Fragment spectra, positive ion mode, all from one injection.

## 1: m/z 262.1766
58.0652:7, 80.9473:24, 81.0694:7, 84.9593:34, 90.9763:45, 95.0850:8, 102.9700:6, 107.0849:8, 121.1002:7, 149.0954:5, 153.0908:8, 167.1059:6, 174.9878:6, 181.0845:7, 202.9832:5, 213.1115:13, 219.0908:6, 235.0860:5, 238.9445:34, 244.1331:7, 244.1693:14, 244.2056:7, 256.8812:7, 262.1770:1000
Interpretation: The ion is C14H25NNaO2+. Another ion of the same compound would help confirm this. RT = 8.1 min

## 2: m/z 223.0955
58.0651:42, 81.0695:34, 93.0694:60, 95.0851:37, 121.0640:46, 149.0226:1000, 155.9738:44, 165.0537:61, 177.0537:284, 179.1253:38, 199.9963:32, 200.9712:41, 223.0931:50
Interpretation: [M+H]+ of C12H14O4, probably Diethyl phthalate, CCOC(=O)c1ccccc1C(=O)OCC. Likely class: Benzene and substituted derivatives. (p = 0.89). RT = 8.2 min.
Ranked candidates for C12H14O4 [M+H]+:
Diethyl phthalate, CCOC(=O)c1ccccc1C(=O)OCC (89%)
other (11%)
Peak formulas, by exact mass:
93.0694 C7H9+
121.0640 C8H9O+
149.0226 C8H5O3+
165.0537 C9H9O3+
177.0537 C10H9O3+
223.0931 C12H15O4+ precursor

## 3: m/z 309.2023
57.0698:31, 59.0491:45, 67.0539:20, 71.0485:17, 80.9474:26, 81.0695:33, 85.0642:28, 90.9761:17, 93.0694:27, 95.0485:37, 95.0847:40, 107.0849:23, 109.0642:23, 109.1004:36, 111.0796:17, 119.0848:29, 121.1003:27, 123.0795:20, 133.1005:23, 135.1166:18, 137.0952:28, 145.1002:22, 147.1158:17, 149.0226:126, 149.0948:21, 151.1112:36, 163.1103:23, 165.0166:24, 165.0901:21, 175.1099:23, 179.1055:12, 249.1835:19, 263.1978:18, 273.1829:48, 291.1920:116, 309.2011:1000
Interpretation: Mass differences fit H2O to 291.1920, CH2O2 to 263.1978. Low-mass fragments fit 111.0796 C7H11O+, 109.1004 C8H13+, 109.0642 C7H9O+, 107.0849 C8H11+, 95.0847 C7H11+, 95.0485 C6H7O+, 93.0694 C7H9+, 85.0642 C5H9O+, 81.0695 C6H9+, 71.0485 C4H7O+, 67.0539 C5H7+, 59.0491 C3H7O+, 57.0698 C4H9+. Formula: undetermined. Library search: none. RT = 8.2 min

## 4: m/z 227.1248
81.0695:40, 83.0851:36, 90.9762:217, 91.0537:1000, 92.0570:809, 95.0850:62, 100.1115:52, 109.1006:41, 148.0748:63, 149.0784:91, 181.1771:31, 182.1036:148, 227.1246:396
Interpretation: The ion is C15H16NO+. What was isolated is the M+1 isotope of that ion. RT = 8.3 min

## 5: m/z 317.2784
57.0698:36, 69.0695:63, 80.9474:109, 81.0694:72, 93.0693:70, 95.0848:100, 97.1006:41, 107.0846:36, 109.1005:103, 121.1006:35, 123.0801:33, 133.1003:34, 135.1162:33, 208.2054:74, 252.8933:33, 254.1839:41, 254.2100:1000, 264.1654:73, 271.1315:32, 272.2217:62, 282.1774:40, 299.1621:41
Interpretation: Tentative composition C17H37N2O3+. Another ion of the same compound would help confirm this. (p = 0.64). RT = 8.3 min.
Peak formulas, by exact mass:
69.0695 C5H9+
81.0694 C6H9+
93.0693 C7H9+
95.0848 C7H11+
97.1006 C7H13+
109.1005 C8H13+
208.2054 C14H26N+
254.2100 C15H28NO2+

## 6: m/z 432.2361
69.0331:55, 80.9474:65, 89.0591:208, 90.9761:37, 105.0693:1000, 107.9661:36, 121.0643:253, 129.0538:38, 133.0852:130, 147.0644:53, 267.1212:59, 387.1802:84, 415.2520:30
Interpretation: C24H34NO6+; most likely C24H30O6 as [M+NH4]+. No structure assigned. (p = 0.73). RT = 8.3 min.
Ranked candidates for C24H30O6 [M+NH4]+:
Cc1ccc(C2OC3COC(c4ccc(C(C)C)cc4)OC3C(C(O)CO)O2)cc1 (in silico) (11%)
other (89%)
Peak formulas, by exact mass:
69.0331 C4H5O+
105.0693 C8H9+
121.0643 C8H9O+
147.0644 C6H11O4+
267.1212 C14H19O5+

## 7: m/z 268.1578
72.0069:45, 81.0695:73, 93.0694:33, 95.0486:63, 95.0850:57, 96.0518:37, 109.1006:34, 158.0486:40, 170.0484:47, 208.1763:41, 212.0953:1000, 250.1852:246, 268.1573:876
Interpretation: Mass differences fit C4H8 to 212.0953. Low-mass fragments fit 95.0850 C7H11+, 81.0695 C6H9+. Formula: undetermined. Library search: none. RT = 8.4 min

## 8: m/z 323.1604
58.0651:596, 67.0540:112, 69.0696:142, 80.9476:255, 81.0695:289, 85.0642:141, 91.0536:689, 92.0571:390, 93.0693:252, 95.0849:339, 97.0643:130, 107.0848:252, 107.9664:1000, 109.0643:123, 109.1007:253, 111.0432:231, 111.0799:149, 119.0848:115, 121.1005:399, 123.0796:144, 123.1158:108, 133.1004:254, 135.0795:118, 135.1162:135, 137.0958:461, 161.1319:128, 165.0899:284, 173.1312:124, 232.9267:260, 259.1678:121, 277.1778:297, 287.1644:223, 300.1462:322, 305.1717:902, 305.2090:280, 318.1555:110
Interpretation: C16H28KO4+; most likely C16H28O4 as [M+K]+. No structure assigned. Another ion of the same compound would help confirm this. (p = 0.72). RT = 8.5 min.
Peak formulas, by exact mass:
67.0540 C5H7+
69.0696 C5H9+
81.0695 C6H9+
85.0642 C5H9O+
91.0536 C7H7+
93.0693 C7H9+
95.0849 C7H11+
97.0643 C6H9O+
107.0848 C8H11+
109.0643 C7H9O+
109.1007 C8H13+
111.0432 C6H7O2+
111.0799 C7H11O+
119.0848 C9H11+
121.1005 C9H13+
123.0796 C8H11O+
123.1158 C9H15+
133.1004 C10H13+
135.0795 C9H11O+
135.1162 C10H15+
137.0958 C9H13O+
161.1319 C12H17+
165.0899 C10H13O2+
173.1312 C13H17+

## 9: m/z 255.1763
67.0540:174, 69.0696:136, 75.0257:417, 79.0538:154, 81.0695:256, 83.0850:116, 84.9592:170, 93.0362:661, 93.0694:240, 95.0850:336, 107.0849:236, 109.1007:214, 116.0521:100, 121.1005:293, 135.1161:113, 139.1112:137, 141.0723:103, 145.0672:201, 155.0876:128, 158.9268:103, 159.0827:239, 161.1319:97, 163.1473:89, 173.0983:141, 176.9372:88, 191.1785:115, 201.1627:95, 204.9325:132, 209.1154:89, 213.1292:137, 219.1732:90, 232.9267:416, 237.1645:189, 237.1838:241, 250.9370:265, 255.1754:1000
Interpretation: Mass differences fit C3H6 to 213.1292. Low-mass fragments fit 163.1473 C12H19+, 139.1112 C9H15O+, 135.1161 C10H15+, 121.1005 C9H13+, 109.1007 C8H13+, 107.0849 C8H11+, 95.0850 C7H11+, 93.0694 C7H9+, 83.0850 C6H11+, 81.0695 C6H9+, 79.0538 C6H7+, 69.0696 C5H9+, 67.0540 C5H7+. Formula: undetermined. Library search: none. RT = 8.5 min

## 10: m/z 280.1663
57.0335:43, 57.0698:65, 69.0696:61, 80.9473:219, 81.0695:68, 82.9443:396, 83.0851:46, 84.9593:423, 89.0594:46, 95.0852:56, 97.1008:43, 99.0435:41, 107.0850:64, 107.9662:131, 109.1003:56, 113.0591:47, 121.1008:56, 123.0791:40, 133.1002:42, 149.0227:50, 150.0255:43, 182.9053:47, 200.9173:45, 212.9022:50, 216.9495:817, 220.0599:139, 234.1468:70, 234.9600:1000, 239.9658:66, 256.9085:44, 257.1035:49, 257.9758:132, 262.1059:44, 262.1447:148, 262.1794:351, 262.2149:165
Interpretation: The ion is C14H27KNO2+. Another ion of the same compound would help confirm this. RT = 8.5 min

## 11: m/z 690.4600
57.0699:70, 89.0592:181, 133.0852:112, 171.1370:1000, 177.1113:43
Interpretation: [M+NH4]+ of C32H64O14, probably CCCCCCCC(=O)OCCOCCOCCOCCOCCOCCOCCOCCOCCOCCOCCOCCO. Likely class: Fatty Acyls. (p = 0.75). RT = 8.6 min.
Ranked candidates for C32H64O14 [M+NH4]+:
CCCCCCCC(=O)OCCOCCOCCOCCOCCOCCOCCOCCOCCOCCOCCOCCO (75%)
other (25%)
Peak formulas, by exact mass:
57.0699 C4H9+ (piece *CCCC)
89.0592 C4H9O2+ (piece *CCOCCO)
133.0852 C6H13O3+ (piece *CCOCCOCCO)
171.1370 C10H19O2+ (piece *CCOC(=O)CCCCCCC)
177.1113 C8H17O4+ (piece *CCOCCOCCOCCO)

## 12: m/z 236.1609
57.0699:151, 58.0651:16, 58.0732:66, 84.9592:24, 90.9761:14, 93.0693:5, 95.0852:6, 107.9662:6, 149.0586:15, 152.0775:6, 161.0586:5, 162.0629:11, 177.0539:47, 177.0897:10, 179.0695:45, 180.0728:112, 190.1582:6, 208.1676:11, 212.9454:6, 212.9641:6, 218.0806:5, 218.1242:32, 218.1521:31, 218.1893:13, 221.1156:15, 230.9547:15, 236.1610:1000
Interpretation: The ion is C12H23NNaO2+. Another ion of the same compound would help confirm this. RT = 8.8 min

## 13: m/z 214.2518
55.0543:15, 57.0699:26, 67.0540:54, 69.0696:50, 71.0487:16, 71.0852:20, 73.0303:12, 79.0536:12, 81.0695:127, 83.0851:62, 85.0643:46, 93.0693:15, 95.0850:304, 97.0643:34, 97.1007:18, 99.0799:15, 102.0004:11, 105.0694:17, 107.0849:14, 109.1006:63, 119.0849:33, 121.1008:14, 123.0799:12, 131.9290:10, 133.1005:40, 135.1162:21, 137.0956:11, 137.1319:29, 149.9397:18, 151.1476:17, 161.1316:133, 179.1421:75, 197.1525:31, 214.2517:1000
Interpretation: Tentative composition C14H32N+. RT = 9.0 min

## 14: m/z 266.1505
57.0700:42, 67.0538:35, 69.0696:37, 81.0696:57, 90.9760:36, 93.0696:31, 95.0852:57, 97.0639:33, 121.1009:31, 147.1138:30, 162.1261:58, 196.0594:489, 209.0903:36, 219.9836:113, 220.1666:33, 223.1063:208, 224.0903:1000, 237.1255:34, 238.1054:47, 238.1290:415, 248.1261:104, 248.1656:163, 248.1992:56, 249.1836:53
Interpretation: Tentative composition C13H25KNO2+. Another ion of the same compound would help confirm this. RT = 9.0 min

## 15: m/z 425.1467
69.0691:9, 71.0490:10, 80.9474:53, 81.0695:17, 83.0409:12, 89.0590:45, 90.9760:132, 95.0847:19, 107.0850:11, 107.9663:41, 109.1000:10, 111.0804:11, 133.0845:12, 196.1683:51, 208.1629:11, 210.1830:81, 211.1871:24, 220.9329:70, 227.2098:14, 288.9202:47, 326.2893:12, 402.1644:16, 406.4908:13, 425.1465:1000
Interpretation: Low-mass fragments fit 107.0850 C8H11+, 95.0847 C7H11+, 89.0590 C4H9O2+, 81.0695 C6H9+, 71.0490 C4H7O+, 69.0691 C5H9+. Commonly read as 89.0590 (polyethylene glycol unit), though other structures fit. Formula: undetermined. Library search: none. RT = 9.0 min

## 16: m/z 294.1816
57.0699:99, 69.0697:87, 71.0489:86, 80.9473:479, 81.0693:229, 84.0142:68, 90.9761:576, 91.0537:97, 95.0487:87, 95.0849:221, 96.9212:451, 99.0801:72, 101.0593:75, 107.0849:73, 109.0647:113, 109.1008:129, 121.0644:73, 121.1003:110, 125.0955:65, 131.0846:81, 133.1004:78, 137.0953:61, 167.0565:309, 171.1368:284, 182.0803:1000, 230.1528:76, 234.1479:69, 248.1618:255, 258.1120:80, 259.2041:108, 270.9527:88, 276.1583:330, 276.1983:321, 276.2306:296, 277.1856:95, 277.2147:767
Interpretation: The ion is C15H29KNO2+. Another ion of the same compound would help confirm this. RT = 9.1 min

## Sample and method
Run type: blank
Method: laboratory 30
Project: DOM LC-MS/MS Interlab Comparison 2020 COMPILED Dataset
